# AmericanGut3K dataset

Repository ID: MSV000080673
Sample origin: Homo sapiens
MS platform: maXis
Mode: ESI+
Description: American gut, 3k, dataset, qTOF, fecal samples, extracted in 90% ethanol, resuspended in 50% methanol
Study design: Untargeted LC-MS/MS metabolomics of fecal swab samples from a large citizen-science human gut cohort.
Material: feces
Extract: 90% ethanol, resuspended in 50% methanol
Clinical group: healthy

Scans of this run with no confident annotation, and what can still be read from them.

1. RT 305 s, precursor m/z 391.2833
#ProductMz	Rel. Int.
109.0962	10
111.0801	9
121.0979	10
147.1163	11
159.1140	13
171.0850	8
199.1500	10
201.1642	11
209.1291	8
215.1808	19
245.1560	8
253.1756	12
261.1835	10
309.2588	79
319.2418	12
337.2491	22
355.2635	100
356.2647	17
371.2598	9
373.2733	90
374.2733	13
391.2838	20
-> [M+H]+ of C24H38O4; best candidate, uncertain: 12-Ketolithocholic acid, CC(CCC(=O)O)C1CCC2C3CCC4CC(O)CCC4(C)C3CC(=O)C12C. Likely class: Steroids and steroid derivatives. (p = 0.57).
Peaks:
391.2838 C24H39O4+ (precursor)
373.2733 C24H37O3+
355.2635 C24H35O2+
319.2418 C24H31+
309.2588 C23H33+
261.1835 C17H25O2+
201.1642 C15H21+
147.1163 C11H15+
111.0801 C7H11O+
Candidates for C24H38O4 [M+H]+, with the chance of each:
12-Ketolithocholic acid, CC(CCC(=O)O)C1CCC2C3CCC4CC(O)CCC4(C)C3CC(=O)C12C, p=57%
CC(CCC(=O)O)C1CCC2C3CCC4CCCCC4(C)C3C(=O)C(O)C12C, p=7%
3beta-Hydroxy-11-oxo-5beta-cholan-24-oic Acid, CC(CCC(=O)O)C1CCC2C3CCC4CC(O)CCC4(C)C3C(=O)CC12C, p=4%
3a,7k-chenodeoxy-cholic-acid, CC(CCC(=O)O)C1CCC2C3C(=O)CC4CC(O)CCC4(C)C3CCC12C, p=4%
7beta-Hydroxy-12-oxo-5beta-cholan-24-oic Acid, CC(CCC(=O)O)C1CCC2C3C(O)CC4CCCCC4(C)C3CC(=O)C12C, p=4%
something else, p=24%

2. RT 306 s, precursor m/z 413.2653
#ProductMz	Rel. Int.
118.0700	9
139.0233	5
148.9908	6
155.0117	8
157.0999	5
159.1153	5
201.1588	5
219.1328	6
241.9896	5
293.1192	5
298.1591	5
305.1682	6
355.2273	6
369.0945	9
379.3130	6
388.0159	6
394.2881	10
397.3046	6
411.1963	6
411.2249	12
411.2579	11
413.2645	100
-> Ion formula probably C24H38NaO4+. A better scan would help confirm this.

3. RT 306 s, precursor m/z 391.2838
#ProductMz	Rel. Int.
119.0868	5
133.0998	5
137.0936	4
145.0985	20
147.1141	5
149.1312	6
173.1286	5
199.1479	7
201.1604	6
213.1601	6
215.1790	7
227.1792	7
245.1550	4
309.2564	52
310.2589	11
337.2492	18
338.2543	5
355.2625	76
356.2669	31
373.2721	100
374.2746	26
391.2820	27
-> The ion is C24H39O4+. Likely class: Steroids and steroid derivatives. A better scan would help confirm this. (p = 0.98).
Peaks:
391.2820 C24H39O4+ (precursor)
373.2721 C24H37O3+
355.2625 C24H35O2+
309.2564 C23H33+
227.1792 C17H23+
215.1790 C16H23+
199.1479 C15H19+
149.1312 C11H17+
Candidates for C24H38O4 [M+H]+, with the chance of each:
12-Ketolithocholic acid, CC(CCC(=O)O)C1CCC2C3CCC4CC(O)CCC4(C)C3CC(=O)C12C, p=9%
3beta-Hydroxy-11-oxo-5beta-cholan-24-oic Acid, CC(CCC(=O)O)C1CCC2C3CCC4CC(O)CCC4(C)C3C(=O)CC12C, p=8%
7beta-Hydroxy-12-oxo-5beta-cholan-24-oic Acid, CC(CCC(=O)O)C1CCC2C3C(O)CC4CCCCC4(C)C3CC(=O)C12C, p=3%
something else, p=80%

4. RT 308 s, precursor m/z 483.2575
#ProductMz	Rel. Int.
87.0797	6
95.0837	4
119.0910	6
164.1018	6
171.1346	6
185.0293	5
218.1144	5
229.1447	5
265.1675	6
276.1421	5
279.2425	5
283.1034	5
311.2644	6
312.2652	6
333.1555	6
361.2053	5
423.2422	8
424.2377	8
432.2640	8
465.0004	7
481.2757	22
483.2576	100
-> No confident formula. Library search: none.

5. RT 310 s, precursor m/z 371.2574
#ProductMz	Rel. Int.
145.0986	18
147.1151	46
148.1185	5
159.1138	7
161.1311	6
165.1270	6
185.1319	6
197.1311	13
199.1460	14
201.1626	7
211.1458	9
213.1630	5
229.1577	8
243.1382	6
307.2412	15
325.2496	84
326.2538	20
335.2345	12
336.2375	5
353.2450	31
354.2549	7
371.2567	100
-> The ion is C24H35O3+. Possibly formed in the source.

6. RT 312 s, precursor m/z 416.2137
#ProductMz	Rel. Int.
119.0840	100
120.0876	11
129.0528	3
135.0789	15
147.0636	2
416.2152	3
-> Ion formula probably C17H30N5O7+. The call may need more than this one scan.

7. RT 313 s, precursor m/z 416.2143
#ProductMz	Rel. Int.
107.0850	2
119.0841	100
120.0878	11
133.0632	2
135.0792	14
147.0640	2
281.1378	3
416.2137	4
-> Ion formula probably C17H30N5O7+. The call may need more than this one scan.

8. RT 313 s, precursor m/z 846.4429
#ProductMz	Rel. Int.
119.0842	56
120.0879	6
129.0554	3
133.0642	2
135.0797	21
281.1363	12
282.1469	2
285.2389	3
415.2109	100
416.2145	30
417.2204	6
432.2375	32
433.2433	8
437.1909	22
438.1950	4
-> Ion formula probably C48H64NO12+. This ion alone may not settle the call. (p = 0.75).
Peaks:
437.1909 C33H25O+
432.2375 C24H34NO6+
415.2109 C24H31O6+
281.1363 C15H21O5+
135.0797 C9H11O+

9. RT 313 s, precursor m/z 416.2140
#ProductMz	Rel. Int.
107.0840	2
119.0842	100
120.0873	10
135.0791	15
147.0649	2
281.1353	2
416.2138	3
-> Ion formula probably C17H30N5O7+. The call may need more than this one scan. (p = 0.55).
Peaks:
416.2138 C17H30N5O7+ (precursor)
135.0791 C7H9N3+•
119.0842 C9H11+

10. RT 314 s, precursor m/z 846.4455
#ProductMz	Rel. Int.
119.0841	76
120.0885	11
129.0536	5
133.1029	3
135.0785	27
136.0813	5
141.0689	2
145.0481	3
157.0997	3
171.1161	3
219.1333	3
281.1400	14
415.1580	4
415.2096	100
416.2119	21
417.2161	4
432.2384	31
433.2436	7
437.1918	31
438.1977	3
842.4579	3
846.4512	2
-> Ion formula probably C48H64NO12+. This ion alone may not settle the call. (p = 0.71).
Peaks:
437.1918 C33H25O+
432.2384 C24H34NO6+
415.2096 C24H31O6+
281.1400 C18H19NO2+•
129.0536 C6H9O3+

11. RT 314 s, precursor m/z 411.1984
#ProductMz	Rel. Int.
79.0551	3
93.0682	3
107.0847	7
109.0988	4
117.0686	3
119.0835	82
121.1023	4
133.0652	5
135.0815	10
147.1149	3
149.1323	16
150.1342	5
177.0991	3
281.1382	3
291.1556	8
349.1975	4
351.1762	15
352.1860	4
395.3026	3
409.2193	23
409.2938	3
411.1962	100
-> C19H32NaO8+; most likely C19H32O8 as [M+Na]+. No structure assigned. (p = 0.87).
Peaks:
411.1962 C19H32NaO8+ (precursor)
351.1762 C17H28NaO6+
349.1975 C18H30NaO5+
291.1556 C15H24NaO4+
149.1323 C11H17+
133.0652 C9H9O+
107.0847 C8H11+
79.0551 C6H7+

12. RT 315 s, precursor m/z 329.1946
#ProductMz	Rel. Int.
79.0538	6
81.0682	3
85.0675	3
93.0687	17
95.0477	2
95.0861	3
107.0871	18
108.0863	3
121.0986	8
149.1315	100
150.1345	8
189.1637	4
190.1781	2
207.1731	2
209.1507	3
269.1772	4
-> C17H29O6+; most likely C17H28O6 as [M+H]+. No structure assigned. A better scan would help confirm this. (p = 0.73).
Peaks:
189.1637 C14H21+
149.1315 C11H17+
93.0687 C7H9+
79.0538 C6H7+

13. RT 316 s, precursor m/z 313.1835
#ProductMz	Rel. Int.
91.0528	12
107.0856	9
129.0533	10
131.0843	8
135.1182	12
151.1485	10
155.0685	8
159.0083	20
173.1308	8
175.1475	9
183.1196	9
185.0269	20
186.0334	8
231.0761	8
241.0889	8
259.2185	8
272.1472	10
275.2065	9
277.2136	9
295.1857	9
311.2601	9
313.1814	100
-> Ion formula probably C17H29O3S+. A better scan would help confirm this.

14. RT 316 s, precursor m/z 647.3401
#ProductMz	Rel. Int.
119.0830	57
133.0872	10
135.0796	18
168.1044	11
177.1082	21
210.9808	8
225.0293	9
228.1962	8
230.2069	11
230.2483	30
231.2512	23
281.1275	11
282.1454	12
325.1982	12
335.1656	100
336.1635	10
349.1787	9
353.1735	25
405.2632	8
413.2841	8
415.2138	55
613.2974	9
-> Ion formula probably C35H51O11+. A better scan would help confirm this. (p = 0.67).
Peaks:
613.2974 C34H45O10+
415.2138 C17H35O11+
405.2632 C24H37O5+
353.1735 C22H25O4+
349.1787 C23H25O3+
335.1656 C22H23O3+
325.1982 C18H29O5+
282.1454 C15H22O5+•
135.0796 C9H11O+

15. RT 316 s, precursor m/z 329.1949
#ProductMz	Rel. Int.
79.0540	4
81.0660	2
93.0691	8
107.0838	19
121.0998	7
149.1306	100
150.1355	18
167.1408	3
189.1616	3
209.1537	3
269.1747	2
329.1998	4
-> Ion formula probably C17H29O6+. A better scan would help confirm this. Much of the strong signal is not assigned to this ion.

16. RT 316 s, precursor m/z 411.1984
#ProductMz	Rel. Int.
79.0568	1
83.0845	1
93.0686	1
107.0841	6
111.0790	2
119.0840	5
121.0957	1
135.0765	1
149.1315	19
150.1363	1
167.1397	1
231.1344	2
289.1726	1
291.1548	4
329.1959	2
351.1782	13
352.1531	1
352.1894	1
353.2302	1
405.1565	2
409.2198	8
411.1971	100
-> Ion formula probably C19H32NaO8+. A better scan would help confirm this. (p = 0.82).
Peaks:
411.1971 C19H32NaO8+ (precursor)
351.1782 C17H28NaO6+
329.1959 C17H29O6+
291.1548 C15H24NaO4+
231.1344 C13H20NaO2+
167.1397 C9H20NaO+
149.1315 C11H17+
83.0845 C6H11+

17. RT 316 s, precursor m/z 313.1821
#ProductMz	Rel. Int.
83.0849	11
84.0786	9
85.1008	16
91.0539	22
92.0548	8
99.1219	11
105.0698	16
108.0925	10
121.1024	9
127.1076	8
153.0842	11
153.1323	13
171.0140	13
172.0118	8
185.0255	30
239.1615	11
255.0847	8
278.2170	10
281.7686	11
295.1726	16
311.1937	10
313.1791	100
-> Fragments with one fitting formula: 105.0698 C8H9+, 91.0539 C7H7+, 85.1008 C6H13+, 83.0849 C6H11+. Commonly read as 91.0539 (benzyl or tropylium), though other structures fit. No confident formula. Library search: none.

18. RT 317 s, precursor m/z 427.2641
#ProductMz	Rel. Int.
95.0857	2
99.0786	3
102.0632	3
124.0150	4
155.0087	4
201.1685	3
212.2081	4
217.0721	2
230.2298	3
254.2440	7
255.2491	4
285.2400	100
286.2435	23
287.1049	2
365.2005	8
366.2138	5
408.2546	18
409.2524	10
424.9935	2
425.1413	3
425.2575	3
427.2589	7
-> Candidate ion formulas, none certain: C22H39N2O4S+ (55% of fragment height). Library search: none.

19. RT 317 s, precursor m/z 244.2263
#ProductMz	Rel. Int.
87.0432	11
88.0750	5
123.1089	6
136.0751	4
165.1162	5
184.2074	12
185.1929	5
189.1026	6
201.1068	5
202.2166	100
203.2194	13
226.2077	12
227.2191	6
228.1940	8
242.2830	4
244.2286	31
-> The ion is C14H30NO2+. A better scan would help confirm this. (p = 0.94).
Peaks:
244.2286 C14H30NO2+ (precursor)
228.1940 C13H26NO2+
202.2166 C12H28NO+
88.0750 C4H10NO+
87.0432 C4H7O2+

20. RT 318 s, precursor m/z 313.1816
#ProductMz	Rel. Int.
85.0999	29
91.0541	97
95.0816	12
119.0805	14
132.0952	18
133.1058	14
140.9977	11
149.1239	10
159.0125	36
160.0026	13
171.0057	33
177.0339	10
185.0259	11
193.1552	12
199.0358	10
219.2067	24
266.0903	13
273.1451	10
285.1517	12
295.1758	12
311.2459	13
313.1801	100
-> Ion formula probably C20H25O3+. A better scan would help confirm this. Much of the strong signal is not assigned to this ion.

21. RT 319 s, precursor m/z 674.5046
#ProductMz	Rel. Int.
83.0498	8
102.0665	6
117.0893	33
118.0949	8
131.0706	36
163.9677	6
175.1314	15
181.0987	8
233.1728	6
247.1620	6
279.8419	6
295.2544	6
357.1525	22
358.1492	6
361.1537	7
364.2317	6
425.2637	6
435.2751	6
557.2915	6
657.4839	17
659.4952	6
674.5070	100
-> The ion is C33H72NO12+. A better scan would help confirm this.

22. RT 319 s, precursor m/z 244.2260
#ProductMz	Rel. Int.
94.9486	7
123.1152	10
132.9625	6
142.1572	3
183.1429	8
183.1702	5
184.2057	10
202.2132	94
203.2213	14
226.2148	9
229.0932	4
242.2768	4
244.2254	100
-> The ion is C14H30NO2+. A better scan would help confirm this.
